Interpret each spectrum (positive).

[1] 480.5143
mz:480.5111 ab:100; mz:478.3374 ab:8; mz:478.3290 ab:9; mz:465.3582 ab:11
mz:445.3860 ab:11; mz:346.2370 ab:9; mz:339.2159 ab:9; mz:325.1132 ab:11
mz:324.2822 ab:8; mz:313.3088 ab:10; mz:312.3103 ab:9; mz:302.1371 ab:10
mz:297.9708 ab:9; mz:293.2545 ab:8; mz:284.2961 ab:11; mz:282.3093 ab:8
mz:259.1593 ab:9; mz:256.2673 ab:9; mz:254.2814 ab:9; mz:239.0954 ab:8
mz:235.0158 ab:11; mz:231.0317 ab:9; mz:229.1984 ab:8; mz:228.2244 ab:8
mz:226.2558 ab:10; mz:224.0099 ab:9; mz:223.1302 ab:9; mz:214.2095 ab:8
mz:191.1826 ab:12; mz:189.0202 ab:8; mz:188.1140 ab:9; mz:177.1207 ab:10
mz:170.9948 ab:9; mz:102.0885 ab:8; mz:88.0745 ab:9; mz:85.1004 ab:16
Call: Tentative composition C32H66NO+. Observed at 503 s.

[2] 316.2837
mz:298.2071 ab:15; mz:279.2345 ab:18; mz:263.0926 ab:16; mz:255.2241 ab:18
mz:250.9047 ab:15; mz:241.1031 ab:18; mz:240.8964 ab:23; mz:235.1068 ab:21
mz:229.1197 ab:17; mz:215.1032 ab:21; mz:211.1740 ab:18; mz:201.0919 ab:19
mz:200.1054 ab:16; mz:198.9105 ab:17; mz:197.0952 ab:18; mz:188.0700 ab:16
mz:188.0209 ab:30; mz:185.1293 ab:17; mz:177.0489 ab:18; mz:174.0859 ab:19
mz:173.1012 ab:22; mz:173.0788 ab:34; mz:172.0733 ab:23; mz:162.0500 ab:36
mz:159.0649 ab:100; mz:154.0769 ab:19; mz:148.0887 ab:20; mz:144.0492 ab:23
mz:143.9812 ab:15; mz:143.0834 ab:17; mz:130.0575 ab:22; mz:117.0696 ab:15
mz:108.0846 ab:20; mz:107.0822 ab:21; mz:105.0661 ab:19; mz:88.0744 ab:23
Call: Composition C18H38NO3+; not identified further. This scan alone may not settle the call. Some main peaks are unassigned, so the spectrum may be mixed. Observed at 421 s.

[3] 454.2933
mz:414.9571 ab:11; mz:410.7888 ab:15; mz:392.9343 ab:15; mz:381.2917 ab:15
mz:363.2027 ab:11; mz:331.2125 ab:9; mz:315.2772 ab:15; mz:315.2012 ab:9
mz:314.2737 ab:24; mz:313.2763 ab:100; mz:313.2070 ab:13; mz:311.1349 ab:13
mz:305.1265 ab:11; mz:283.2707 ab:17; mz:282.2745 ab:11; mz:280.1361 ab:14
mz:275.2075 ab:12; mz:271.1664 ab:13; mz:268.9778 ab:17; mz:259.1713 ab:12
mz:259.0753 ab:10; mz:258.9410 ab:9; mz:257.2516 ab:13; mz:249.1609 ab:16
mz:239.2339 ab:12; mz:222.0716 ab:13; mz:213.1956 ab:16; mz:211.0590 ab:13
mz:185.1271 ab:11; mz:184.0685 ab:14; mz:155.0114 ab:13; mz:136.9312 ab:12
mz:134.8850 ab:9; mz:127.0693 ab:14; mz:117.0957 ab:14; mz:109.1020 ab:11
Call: Tentative composition C21H45NO7P+. Observed at 405 s.

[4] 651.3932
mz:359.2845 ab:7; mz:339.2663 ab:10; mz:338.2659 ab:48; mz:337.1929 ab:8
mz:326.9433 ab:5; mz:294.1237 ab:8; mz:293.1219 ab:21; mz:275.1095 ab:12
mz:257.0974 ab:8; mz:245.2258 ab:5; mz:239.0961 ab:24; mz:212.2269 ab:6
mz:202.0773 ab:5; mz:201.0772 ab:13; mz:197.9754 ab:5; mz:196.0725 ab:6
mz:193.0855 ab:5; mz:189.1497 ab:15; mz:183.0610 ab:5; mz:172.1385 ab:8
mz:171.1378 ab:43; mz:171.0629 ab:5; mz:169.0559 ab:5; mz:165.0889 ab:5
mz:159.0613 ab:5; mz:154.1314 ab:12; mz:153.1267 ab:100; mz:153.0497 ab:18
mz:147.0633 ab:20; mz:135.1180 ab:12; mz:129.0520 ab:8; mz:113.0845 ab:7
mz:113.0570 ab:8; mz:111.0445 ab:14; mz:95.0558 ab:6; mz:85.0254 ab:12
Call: Tentative composition C32H59O13+. Another ion of the same compound would help confirm this. Estimated probability 0.72. Observed at 418 s.
Fragment ions: 111.0445 C6H7O2+ | 153.1267 C10H17O+ | 171.1378 C10H19O2+ | 189.1497 C10H21O3+ | 193.0855 C11H13O3+ | 245.2258 C18H29+ | 257.0974 C19H13O+ | 293.1219 C12H21O8+ | 337.1929 C26H25+

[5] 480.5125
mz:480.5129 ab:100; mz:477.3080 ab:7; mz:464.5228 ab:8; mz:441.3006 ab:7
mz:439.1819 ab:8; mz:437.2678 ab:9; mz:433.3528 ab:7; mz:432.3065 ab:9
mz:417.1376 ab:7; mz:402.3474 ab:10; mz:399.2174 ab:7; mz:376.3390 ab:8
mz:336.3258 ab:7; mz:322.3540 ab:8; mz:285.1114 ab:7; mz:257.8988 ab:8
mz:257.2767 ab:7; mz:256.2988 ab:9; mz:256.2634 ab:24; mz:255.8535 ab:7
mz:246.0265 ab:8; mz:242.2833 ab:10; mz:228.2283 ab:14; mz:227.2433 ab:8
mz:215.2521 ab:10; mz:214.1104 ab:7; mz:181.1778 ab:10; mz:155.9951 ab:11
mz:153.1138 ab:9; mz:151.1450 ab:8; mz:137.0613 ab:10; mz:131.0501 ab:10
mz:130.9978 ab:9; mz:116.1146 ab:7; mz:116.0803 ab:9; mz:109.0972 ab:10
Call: Tentative composition C32H66NO+. This scan alone may not settle the call. Observed at 526 s.

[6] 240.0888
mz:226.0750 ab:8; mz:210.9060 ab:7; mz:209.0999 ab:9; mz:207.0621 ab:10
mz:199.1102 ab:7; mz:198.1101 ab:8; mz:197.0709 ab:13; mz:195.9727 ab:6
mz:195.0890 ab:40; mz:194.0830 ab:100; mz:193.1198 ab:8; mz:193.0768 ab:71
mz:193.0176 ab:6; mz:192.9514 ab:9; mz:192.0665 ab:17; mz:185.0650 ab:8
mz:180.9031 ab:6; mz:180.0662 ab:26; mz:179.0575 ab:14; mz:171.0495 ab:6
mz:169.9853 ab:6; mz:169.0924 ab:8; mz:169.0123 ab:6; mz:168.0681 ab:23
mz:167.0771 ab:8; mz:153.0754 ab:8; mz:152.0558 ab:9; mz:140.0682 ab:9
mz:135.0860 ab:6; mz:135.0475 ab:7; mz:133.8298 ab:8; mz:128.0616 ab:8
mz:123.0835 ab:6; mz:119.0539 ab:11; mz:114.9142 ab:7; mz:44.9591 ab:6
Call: Neutral losses: CH2O2 to 194.0830, C2H4O2 to 180.0662. No confident formula. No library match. Observed at 358 s.

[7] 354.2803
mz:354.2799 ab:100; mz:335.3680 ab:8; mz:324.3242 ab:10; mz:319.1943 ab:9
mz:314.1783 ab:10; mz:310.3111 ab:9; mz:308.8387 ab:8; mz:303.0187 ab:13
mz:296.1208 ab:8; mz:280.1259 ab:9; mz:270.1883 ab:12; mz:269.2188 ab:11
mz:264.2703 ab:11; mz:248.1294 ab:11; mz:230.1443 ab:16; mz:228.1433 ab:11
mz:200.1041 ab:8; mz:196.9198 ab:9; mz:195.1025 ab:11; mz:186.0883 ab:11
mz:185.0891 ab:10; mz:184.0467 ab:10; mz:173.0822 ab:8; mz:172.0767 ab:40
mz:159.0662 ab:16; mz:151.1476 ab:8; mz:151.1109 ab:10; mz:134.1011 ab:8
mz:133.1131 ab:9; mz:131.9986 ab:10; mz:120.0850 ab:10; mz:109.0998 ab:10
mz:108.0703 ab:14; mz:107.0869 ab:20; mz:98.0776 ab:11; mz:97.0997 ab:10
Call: Tentative composition C24H36NO+. This scan alone may not settle the call. Observed at 483 s.

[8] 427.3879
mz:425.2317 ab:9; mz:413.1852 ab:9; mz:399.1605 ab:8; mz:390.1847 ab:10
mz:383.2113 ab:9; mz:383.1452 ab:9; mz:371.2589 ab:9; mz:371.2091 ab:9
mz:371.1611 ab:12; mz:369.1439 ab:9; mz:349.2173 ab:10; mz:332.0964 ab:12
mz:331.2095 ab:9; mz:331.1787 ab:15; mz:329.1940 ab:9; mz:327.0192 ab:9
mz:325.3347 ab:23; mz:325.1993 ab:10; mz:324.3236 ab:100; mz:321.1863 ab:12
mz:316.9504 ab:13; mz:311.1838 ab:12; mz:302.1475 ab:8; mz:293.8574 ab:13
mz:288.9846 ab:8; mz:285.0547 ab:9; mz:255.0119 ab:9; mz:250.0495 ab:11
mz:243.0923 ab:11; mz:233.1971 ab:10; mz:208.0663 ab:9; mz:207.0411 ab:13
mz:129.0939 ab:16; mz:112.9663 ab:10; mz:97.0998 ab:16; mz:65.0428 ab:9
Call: Tentative composition C25H51N2O3+. This scan alone may not settle the call. Some main peaks are unassigned, so the spectrum may be mixed. Observed at 407 s.

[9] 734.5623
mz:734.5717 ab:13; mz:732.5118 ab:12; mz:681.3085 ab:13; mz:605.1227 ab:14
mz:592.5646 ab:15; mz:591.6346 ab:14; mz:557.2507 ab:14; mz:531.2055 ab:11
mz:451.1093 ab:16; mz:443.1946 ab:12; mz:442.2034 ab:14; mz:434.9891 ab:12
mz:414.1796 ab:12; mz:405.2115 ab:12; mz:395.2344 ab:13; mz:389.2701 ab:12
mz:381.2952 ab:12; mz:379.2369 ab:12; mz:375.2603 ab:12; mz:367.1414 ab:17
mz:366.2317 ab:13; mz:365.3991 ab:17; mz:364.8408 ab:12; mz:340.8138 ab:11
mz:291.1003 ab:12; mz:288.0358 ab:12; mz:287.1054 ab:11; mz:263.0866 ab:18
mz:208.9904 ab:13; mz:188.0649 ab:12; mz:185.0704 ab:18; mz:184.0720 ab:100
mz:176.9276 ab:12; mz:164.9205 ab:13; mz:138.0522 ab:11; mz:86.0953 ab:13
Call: Fragments with one fitting formula: 86.0953 C5H12N+. No confident formula. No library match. Observed at 493 s.

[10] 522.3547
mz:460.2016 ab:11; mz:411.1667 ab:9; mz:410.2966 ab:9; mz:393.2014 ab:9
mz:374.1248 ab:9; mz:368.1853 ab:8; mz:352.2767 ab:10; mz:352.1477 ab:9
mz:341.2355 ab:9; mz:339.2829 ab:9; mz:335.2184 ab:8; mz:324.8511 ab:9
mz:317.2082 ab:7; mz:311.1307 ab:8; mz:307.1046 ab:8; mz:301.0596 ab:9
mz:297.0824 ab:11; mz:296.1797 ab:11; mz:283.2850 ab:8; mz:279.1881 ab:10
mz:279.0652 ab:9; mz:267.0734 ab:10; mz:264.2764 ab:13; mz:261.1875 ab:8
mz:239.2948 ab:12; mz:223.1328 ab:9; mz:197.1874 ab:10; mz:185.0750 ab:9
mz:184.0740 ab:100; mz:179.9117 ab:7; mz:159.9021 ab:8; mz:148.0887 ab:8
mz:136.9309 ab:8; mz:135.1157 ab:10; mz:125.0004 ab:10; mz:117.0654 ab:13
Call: Tentative composition C26H53NO7P+. Class: Glycerophospholipids. Estimated probability 0.77. Observed at 413 s.
Fragment ions: 125.0004 C2H6O4P+ | 135.1157 C10H15+ | 223.1328 C13H19O3+ | 352.2767 C25H36O+• | 368.1853 C15H31NO7P+ | 393.2014 C18H34O7P+

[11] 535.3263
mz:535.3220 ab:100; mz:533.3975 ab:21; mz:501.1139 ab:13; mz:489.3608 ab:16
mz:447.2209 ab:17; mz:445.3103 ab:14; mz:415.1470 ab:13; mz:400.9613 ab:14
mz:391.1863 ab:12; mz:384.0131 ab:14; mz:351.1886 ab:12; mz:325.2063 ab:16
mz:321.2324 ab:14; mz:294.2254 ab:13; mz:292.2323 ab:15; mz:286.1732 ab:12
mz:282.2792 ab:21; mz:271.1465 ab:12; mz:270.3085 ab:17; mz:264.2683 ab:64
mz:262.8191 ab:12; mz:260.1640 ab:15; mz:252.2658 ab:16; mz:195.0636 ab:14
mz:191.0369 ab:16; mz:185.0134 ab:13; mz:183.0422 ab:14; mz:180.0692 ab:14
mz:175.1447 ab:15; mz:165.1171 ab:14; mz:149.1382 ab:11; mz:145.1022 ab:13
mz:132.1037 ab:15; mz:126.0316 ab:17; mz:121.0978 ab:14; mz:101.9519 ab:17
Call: Fragments with one fitting formula: 149.1382 C5H17N4O+, 145.1022 C11H13+. No confident formula. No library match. Observed at 492 s.

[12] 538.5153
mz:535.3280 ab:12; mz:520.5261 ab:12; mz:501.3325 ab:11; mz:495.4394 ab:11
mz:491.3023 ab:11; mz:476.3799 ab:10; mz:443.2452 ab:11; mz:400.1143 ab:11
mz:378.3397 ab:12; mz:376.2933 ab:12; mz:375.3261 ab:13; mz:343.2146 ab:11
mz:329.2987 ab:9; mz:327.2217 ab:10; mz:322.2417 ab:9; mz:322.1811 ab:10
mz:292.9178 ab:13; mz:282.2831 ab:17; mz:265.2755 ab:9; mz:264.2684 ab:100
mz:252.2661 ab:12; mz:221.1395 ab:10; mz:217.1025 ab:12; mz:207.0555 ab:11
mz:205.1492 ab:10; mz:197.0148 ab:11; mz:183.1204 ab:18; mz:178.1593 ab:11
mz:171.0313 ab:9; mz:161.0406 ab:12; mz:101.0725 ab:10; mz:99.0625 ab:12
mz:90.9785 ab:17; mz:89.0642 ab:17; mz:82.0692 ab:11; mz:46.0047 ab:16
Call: Tentative composition C34H68NO3+. This scan alone may not settle the call. Some main peaks are unassigned, so the spectrum may be mixed. Observed at 507 s.

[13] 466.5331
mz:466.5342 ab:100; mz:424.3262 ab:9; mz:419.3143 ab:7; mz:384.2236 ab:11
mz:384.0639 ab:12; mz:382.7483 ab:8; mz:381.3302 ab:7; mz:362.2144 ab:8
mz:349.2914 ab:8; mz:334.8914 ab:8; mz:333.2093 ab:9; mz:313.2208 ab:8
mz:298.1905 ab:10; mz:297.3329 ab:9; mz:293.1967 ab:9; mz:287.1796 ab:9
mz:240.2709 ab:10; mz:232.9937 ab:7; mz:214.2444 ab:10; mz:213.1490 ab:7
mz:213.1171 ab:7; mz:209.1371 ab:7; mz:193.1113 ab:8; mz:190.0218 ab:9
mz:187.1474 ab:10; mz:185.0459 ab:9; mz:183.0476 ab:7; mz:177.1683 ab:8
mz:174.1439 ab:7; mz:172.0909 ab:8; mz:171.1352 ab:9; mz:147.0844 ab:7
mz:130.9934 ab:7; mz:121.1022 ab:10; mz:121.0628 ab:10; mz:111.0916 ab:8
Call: Tentative composition C32H68N+. This scan alone may not settle the call. Observed at 521 s.

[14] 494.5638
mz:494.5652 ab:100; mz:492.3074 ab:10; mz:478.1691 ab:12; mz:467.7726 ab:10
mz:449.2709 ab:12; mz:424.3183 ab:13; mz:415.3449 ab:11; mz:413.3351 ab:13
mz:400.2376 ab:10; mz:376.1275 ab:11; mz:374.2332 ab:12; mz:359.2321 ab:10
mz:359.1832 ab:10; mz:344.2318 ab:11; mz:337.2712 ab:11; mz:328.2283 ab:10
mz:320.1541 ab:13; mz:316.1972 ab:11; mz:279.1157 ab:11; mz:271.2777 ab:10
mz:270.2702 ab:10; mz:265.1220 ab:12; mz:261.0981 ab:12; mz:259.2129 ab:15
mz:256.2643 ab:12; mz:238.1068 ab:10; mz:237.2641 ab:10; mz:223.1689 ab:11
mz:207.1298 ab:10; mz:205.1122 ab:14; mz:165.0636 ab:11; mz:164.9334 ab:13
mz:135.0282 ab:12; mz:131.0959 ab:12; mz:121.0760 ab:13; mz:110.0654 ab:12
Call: Tentative composition C34H72N+. This scan alone may not settle the call. Some main peaks are unassigned, so the spectrum may be mixed. Observed at 507 s.

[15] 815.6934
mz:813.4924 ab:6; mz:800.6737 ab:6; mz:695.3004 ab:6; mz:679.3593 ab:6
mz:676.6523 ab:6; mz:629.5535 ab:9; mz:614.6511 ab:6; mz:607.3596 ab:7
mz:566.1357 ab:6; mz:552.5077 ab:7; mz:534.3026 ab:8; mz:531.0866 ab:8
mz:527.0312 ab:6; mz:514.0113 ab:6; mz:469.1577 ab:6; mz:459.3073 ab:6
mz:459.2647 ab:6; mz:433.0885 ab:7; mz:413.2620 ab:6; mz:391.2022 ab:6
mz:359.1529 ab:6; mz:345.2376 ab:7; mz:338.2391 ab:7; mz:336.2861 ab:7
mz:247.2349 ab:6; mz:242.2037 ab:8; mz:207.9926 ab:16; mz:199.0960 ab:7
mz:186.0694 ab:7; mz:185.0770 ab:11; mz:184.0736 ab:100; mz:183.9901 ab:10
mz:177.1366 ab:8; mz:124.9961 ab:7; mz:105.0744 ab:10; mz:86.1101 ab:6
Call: Probably SM 42:1;O2, C47H95N2O6P, as [M+H]+. This scan alone may not settle the call. Estimated probability 0.73. Observed at 490 s.
Fragment ions: 184.0736 C5H15NO4P+

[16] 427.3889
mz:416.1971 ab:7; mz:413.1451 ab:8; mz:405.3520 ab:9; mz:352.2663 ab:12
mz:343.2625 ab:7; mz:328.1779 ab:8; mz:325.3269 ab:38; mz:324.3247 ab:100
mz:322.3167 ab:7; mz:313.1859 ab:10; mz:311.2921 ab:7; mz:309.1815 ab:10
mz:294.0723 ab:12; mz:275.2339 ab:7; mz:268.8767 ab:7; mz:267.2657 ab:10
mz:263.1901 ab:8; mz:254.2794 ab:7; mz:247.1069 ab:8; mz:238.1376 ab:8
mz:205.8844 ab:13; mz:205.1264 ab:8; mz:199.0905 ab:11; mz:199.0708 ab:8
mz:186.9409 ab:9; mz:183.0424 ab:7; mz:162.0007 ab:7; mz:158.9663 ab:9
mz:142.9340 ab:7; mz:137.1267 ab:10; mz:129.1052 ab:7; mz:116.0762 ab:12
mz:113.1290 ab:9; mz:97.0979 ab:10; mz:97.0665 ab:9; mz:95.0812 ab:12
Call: C25H51N2O3+; most likely C25H50N2O3 as [M+H]+. No structure assigned. Observed at 441 s.

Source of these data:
Sample origin: Pseudomonas aeruginosa
MS platform: maXis
Treatment: bicarbonate
Strain: PACF09
Study: Bicarbonate and Pseudomonas 3D
